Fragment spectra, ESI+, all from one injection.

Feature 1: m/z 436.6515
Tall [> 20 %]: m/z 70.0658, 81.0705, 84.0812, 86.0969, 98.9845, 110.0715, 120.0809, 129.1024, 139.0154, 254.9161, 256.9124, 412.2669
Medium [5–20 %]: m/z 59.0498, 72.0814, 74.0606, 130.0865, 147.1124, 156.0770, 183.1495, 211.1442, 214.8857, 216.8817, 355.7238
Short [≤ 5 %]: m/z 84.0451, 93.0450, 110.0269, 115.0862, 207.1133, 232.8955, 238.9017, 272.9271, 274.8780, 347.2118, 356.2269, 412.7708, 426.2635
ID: Small ions: 156.0770 C6H10N3O2+, 130.0865 C6H12NO2+, 129.1024 C6H13N2O+, 120.0809 C8H10N+, 110.0715 C5H8N3+, 86.0969 C5H12N+, 84.0812 C5H10N+, 81.0705 C6H9+, 74.0606 C3H8NO+, 72.0814 C4H10N+, 70.0658 C4H8N+, 59.0498 C3H7O+. No confident formula. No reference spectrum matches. RT 2.8 min.

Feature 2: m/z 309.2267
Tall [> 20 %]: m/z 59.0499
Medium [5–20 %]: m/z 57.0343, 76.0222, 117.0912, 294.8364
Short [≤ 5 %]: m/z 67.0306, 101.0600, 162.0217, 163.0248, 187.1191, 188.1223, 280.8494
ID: Likely formula C15H32O6 ([M+H]+, ion C15H33O6+). Likely class: Organooxygen compounds. A better scan would help confirm this. (p = 0.93). RT 5.8 min.
Ranked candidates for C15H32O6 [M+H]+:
- PPG (5), CC(O)COC(C)COC(C)COC(C)COC(C)CO, p=0.13
- CC(O)COCC(C)OC(C)COCC(C)OC(C)CO, p=0.04
- none of these, p=0.83
Peak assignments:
- 117.0912 C6H13O2+ (C9H20O4 lost)
- 59.0499 C3H7O+
- 57.0343 C3H5O+

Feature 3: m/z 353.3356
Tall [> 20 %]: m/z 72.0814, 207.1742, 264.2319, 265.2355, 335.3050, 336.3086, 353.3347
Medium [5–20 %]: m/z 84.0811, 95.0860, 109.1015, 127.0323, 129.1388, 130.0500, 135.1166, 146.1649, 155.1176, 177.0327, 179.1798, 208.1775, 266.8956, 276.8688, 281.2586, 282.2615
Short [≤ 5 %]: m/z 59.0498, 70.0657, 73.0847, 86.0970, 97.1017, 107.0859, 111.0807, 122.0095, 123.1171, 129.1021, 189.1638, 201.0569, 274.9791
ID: Small ions: 130.0500 C5H8NO3+, 129.1388 C7H17N2+, 109.1015 C8H13+, 95.0860 C7H11+, 84.0811 C5H10N+, 72.0814 C4H10N+. No confident formula. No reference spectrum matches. RT 2.1 min.

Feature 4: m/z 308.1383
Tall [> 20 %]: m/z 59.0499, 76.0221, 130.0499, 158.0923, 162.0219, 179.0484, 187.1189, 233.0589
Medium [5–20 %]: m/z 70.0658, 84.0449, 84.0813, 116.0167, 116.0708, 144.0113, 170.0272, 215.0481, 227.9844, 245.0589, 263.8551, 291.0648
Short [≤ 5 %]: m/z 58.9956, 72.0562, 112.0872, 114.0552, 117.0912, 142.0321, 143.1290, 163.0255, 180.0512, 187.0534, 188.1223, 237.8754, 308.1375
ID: Small ions: 130.0499 C5H8NO3+, 116.0708 C5H10NO2+, 84.0813 C5H10N+, 84.0449 C4H6NO+, 70.0658 C4H8N+. No confident formula. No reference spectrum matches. RT 3.3 min.

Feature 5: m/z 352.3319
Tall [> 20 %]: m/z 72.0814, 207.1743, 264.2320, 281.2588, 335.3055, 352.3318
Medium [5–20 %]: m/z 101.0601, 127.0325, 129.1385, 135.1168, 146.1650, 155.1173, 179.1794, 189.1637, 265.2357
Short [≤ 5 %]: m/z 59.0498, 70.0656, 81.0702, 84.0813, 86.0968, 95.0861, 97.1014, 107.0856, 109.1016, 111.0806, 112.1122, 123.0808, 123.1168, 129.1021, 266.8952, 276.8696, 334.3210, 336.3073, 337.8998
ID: Likely formula C21H41N3O ([M+H]+, ion C21H42N3O+). RT 2.0 min.

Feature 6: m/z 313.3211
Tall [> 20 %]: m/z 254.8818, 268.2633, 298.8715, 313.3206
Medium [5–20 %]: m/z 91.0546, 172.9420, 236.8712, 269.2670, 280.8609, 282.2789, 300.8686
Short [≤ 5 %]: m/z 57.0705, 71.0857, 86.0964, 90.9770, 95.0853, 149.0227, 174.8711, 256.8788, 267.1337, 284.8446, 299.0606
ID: Tentative composition C19H41N2O+. RT 11.8 min.

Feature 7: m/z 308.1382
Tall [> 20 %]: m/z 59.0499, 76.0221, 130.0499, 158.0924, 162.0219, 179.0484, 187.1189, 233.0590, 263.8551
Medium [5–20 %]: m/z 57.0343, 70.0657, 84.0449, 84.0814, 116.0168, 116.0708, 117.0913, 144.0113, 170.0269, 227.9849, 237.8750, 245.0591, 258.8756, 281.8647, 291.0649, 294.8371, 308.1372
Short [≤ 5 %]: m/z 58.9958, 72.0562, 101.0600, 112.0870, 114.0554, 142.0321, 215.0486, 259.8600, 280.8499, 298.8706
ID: Small ions: 158.0924 C6H12N3O2+, 130.0499 C5H8NO3+, 117.0913 C6H13O2+, 116.0708 C5H10NO2+, 84.0814 C5H10N+, 84.0449 C4H6NO+, 70.0657 C4H8N+. Ranked ion formulas (unconfirmed): C10H22N5O4S+ 0.10. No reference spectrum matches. RT 5.3 min.

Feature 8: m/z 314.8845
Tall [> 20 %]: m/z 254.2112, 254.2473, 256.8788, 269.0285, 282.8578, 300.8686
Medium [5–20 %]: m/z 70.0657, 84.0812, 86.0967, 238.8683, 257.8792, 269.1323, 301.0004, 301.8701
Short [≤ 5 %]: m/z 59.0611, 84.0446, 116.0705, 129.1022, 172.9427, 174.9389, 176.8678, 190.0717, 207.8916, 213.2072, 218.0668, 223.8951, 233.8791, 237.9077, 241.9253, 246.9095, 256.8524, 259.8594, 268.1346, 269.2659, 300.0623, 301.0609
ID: Reads as inorganic or metal-containing ion. (p = 0.80). RT 3.0 min.

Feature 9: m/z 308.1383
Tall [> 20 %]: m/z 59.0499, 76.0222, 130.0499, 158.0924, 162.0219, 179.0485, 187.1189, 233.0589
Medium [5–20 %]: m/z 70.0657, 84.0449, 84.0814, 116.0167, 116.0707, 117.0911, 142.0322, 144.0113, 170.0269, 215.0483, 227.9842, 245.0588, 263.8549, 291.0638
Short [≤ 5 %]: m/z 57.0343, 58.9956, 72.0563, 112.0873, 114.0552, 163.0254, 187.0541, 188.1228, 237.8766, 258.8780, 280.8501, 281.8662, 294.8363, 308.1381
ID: Small ions: 158.0924 C6H12N3O2+, 130.0499 C5H8NO3+, 117.0911 C6H13O2+, 116.0707 C5H10NO2+, 84.0814 C5H10N+, 84.0449 C4H6NO+, 70.0657 C4H8N+. Ranked ion formulas (unconfirmed): C10H22N5O4S+ 0.23. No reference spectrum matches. RT 4.3 min.

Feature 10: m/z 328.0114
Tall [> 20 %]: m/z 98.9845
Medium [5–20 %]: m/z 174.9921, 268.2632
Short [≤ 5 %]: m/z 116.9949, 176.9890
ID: Tentative composition C9H19Cl3O4P+. What was isolated is the M+1 isotope of that ion. (p = 0.75). RT 1.8 min.

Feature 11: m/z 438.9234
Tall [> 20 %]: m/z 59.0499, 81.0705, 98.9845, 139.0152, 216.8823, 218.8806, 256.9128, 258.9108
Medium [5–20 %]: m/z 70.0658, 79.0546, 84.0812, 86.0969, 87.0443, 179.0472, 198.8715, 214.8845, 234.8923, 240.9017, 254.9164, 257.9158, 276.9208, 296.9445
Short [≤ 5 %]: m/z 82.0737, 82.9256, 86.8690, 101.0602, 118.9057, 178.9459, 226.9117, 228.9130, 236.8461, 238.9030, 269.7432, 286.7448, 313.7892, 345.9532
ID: Small ions: 87.0443 C4H7O2+, 86.0969 C5H12N+, 84.0812 C5H10N+, 81.0705 C6H9+, 79.0546 C6H7+, 70.0658 C4H8N+. No confident formula. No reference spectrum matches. RT 4.6 min.

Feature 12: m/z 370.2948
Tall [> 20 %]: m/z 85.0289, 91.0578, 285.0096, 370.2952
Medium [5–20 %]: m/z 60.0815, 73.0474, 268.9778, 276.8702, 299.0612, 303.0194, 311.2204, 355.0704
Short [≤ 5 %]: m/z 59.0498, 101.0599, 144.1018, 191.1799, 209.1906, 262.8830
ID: Tentatively the lipid CAR 14:1 (C21H40NO4, [M]+). (p = 0.66). RT 8.1 min.
Peak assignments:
- 370.2952 C21H40NO4+ (precursor)
- 191.1799 C14H23+ (C7H17NO4 lost)
- 85.0289 C4H5O2+
- 60.0815 C3H10N+

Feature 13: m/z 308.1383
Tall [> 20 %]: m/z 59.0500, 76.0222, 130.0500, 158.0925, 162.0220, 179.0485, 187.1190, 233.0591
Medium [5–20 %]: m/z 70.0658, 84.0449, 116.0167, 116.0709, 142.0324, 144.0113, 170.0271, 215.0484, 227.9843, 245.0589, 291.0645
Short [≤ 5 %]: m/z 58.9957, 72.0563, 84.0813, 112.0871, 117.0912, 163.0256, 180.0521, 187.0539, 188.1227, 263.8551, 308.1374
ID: Small ions: 158.0925 C6H12N3O2+, 130.0500 C5H8NO3+, 116.0709 C5H10NO2+, 84.0449 C4H6NO+, 70.0658 C4H8N+. Ranked ion formulas (unconfirmed): C10H22N5O4S+ 0.28. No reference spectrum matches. RT 2.7 min.

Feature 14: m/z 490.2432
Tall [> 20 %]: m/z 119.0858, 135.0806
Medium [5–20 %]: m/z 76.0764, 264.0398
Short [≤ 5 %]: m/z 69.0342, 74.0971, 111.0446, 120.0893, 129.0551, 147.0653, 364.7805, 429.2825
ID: Small ions: 135.0806 C9H11O+, 119.0858 C9H11+, 76.0764 C3H10NO+. No confident formula. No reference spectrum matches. RT 5.6 min.

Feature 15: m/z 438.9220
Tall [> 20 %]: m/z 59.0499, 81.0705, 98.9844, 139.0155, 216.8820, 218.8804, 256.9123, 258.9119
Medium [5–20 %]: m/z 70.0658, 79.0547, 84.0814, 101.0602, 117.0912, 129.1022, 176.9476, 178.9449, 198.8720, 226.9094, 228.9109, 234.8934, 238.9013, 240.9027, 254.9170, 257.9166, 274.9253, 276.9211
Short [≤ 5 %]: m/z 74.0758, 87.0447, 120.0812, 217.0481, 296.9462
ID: Small ions: 129.1022 C6H13N2O+, 117.0912 C6H13O2+, 101.0602 C5H9O2+, 84.0814 C5H10N+, 81.0705 C6H9+, 79.0547 C6H7+, 70.0658 C4H8N+. No confident formula. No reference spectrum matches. RT 3.8 min.

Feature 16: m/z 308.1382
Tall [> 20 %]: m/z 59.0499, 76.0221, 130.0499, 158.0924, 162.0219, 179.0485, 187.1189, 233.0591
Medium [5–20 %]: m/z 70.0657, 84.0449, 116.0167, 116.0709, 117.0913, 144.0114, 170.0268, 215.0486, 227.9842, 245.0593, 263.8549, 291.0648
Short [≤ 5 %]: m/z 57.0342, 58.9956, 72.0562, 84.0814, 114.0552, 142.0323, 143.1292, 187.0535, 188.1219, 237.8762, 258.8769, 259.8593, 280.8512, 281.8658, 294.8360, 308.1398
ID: Small ions: 158.0924 C6H12N3O2+, 130.0499 C5H8NO3+, 117.0913 C6H13O2+, 116.0709 C5H10NO2+, 84.0449 C4H6NO+, 70.0657 C4H8N+, 59.0499 C3H7O+. Ranked ion formulas (unconfirmed): C10H22N5O4S+ 0.16. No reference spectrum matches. RT 4.6 min.

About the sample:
Organism: Vulcanidas insolatus
Mass spectrometer: Q Exactive
Preparation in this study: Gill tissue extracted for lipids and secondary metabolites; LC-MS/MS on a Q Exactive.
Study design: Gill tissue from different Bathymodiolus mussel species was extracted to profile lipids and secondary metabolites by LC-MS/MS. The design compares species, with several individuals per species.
Material: gill tissue
Title: Bathymodiolus comp
